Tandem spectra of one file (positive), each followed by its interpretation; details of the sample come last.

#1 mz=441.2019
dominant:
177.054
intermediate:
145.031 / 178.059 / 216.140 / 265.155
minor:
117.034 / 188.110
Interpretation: The ion is C24H29N2O6+. A better scan would help confirm this. Eluted at 4.6 min.

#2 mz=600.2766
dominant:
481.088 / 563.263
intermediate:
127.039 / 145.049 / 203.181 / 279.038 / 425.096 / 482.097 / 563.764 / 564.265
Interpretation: No confident match or formula. Eluted at 6.1 min.

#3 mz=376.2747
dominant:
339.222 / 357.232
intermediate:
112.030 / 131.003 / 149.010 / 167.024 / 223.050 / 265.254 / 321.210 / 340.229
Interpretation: Not annotated. Eluted at 8.6 min.

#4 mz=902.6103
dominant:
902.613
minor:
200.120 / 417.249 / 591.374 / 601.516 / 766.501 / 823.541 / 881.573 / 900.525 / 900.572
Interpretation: Tentative composition C48H89NO12P+. A better scan would help confirm this. Eluted at 11.1 min.

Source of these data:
Source given for the study: food metagenome
Instrument: maXis
Sample: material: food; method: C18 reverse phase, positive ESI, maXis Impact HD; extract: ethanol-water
Data set: GFOP - Food - Plate1-26;28
Accession: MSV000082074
